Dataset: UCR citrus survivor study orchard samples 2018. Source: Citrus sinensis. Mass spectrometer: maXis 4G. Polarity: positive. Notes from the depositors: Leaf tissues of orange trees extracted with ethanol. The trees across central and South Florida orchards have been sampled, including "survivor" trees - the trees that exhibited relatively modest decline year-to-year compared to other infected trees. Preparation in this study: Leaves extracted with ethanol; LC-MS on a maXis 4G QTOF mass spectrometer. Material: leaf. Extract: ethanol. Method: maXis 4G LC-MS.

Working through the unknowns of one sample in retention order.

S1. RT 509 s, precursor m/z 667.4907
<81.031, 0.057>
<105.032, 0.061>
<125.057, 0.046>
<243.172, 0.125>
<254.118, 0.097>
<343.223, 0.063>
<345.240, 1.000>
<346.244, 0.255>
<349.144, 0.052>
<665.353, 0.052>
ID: Tentative composition C40H68NaO6+.
Peak assignments: 81.031 = C3H6NaO+; 105.032 = C7H5O+; 125.057 = C5H10NaO2+; 243.172 = C15H24NaO+; 343.223 = C20H32NaO3+

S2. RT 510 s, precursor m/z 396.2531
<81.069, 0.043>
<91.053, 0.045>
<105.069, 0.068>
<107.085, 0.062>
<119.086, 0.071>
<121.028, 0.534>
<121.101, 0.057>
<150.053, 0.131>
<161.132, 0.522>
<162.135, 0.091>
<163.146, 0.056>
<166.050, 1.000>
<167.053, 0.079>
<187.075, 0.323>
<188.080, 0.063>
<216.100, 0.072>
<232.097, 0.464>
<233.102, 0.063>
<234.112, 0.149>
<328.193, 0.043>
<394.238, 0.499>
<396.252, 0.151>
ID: Tentative composition C25H34NO3+.
Peak assignments: 81.069 = C6H9+; 105.069 = C8H9+; 107.085 = C8H11+; 119.086 = C9H11+; 121.028 = C7H5O2+; 121.101 = C9H13+; 161.132 = C12H17+; 166.050 = C8H8NO3+; 187.075 = C12H11O2+; 232.097 = C13H14NO3+ loss of C12H20; 234.112 = C13H16NO3+ loss of C12H18; 396.252 = C25H34NO3+ precursor

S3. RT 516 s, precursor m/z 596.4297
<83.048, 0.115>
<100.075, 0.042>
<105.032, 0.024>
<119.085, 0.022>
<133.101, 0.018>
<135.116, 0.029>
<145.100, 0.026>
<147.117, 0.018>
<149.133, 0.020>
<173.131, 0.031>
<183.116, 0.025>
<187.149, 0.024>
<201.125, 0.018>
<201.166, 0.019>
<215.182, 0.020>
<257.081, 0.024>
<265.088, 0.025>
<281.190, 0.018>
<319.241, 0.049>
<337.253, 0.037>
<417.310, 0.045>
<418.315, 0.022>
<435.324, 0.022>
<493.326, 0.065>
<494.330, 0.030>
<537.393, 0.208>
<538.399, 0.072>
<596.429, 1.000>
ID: Fragments with one fitting formula: 149.133 C11H17+, 133.101 C10H13+.

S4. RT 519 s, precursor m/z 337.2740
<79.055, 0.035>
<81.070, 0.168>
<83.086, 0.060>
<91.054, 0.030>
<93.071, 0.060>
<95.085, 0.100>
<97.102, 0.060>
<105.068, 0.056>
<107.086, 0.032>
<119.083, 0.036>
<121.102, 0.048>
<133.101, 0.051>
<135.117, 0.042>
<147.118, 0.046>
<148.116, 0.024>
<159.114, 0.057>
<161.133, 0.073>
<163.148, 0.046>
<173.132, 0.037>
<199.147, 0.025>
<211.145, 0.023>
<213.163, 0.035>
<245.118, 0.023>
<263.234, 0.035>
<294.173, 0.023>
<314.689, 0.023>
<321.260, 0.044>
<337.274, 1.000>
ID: C21H37O3+; most likely C21H38O4 as [M+H-H2O]+. No structure assigned.
Peak assignments: 79.055 = C6H7+; 81.070 = C6H9+; 83.086 = C6H11+; 91.054 = C7H7+; 93.071 = C7H9+; 95.085 = C7H11+; 97.102 = C7H13+; 121.102 = C9H13+; 133.101 = C10H13+; 135.117 = C10H15+; 161.133 = C12H17+ loss of C9H20O3; 163.148 = C12H19+ loss of C9H18O3; 173.132 = C13H17+ loss of C8H20O3; 337.274 = C21H37O3+ precursor

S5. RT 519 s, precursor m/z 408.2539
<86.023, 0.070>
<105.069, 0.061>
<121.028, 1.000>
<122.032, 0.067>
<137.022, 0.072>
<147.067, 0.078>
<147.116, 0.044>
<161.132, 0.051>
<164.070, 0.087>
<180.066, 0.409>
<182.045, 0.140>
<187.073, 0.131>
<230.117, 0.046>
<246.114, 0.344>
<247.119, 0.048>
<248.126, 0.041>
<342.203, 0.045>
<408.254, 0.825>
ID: Fragments with one fitting formula: 161.132 C12H17+, 105.069 C8H9+, 86.023 C3H4NO2+.

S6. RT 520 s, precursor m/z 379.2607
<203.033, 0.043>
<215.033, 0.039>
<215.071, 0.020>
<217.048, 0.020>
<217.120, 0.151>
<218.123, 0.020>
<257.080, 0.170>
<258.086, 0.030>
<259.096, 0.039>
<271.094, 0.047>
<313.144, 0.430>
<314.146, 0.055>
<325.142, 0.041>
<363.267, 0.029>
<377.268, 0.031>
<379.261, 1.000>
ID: Composition C24H36NaO2+; not identified further. This ion alone may not settle the call.

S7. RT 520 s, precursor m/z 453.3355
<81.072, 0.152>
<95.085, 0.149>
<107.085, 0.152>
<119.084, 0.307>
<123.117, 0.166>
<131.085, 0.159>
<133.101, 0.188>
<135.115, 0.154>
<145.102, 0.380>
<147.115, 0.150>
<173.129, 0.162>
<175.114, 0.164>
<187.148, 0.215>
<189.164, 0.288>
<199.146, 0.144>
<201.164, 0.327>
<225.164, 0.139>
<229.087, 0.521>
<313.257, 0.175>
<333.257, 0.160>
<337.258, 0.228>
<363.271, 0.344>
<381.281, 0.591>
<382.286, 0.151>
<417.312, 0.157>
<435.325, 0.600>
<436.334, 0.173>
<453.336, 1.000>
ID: Composition C30H45O3+; not identified further. A better scan would help confirm this.

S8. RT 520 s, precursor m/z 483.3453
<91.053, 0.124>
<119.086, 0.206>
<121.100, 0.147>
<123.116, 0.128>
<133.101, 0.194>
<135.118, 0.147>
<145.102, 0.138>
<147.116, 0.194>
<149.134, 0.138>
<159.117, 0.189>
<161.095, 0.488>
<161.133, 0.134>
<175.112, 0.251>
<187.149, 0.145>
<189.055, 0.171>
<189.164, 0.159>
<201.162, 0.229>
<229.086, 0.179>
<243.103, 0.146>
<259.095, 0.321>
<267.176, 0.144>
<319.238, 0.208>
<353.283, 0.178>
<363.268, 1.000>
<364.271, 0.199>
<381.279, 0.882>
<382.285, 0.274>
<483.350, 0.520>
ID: Fragments with one fitting formula: 159.117 C12H15+, 145.102 C11H13+, 133.101 C10H13+, 119.086 C9H11+, 91.053 C7H7+.

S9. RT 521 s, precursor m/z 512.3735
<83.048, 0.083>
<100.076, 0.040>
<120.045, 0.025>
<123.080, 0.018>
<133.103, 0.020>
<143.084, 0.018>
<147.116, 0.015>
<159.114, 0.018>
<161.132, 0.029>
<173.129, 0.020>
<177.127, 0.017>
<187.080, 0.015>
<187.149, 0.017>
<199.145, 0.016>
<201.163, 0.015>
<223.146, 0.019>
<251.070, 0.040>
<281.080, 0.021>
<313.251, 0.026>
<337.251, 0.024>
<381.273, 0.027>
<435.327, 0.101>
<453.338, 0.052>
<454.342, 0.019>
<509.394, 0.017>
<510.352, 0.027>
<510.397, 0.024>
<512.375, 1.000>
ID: Tentative composition C32H50NO4+.

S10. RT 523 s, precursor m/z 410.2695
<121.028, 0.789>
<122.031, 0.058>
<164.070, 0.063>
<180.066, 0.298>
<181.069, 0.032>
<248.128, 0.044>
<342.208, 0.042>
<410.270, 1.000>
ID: Tentative composition C26H36NO3+.
Peak assignments: 121.028 = C7H5O2+; 164.070 = C9H10NO2+; 180.066 = C9H10NO3+; 248.128 = C14H18NO3+ loss of C12H18; 410.270 = C26H36NO3+ precursor

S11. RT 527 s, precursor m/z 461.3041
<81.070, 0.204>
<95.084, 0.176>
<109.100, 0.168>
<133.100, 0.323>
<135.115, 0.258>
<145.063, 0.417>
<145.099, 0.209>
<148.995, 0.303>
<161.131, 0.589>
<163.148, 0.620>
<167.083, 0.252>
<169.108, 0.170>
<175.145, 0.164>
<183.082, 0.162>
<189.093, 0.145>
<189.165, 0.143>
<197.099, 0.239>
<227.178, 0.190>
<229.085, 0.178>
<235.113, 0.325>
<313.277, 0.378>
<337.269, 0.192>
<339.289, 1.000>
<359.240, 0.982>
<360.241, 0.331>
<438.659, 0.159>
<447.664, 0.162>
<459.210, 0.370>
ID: Fragments with one fitting formula: 169.108 C7H13N4O+, 163.148 C12H19+, 109.100 C8H13+, 81.070 C6H9+.

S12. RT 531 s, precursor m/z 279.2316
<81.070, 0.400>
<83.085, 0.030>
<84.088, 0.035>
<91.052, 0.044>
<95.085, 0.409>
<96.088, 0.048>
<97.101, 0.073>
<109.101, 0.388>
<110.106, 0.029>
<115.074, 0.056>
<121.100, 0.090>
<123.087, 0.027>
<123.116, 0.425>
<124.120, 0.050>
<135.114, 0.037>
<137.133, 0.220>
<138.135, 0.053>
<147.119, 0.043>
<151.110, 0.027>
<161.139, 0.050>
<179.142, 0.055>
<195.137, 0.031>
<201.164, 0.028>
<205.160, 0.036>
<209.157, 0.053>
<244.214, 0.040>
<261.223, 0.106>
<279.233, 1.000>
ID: C18H31O2+; most likely C18H30O2 as [M+H]+. No structure assigned. Likely class: Fatty Acyls.
Peak assignments: 81.070 = C6H9+ loss of C12H22O2; 83.085 = C6H11+ loss of C12H20O2; 95.085 = C7H11+ loss of C11H20O2; 97.101 = C7H13+ loss of C11H18O2; 109.101 = C8H13+ loss of C10H18O2; 121.100 = C9H13+ loss of C9H18O2; 123.116 = C9H15+ loss of C9H16O2; 137.133 = C10H17+ loss of C8H14O2; 195.137 = C12H19O2+ loss of C6H12; 201.164 = C15H21+ loss of C3H10O2; 279.233 = C18H31O2+ precursor

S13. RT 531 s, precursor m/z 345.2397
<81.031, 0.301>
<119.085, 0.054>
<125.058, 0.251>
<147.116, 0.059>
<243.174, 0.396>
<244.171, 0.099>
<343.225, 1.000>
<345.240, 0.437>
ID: C20H34NaO3+; most likely C20H34O3 as [M+Na]+. No structure assigned.

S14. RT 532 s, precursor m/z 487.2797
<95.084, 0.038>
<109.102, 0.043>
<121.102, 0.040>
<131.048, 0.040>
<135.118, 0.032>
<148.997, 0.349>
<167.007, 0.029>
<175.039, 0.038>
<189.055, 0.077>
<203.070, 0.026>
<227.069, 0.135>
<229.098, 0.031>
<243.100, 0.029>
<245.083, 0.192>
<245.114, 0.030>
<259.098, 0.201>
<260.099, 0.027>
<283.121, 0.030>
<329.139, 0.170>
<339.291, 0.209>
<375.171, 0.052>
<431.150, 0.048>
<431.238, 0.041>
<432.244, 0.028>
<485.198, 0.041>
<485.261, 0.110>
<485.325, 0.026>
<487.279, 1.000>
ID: Composition C23H45NaO7P+; not identified further. A better scan would help confirm this.

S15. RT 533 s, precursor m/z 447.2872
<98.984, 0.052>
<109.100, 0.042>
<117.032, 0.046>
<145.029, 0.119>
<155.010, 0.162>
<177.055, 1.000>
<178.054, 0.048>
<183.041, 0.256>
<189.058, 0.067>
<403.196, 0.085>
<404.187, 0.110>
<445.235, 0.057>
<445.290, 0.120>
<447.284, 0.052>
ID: Tentative composition C23H44O6P+. This ion alone may not settle the call.
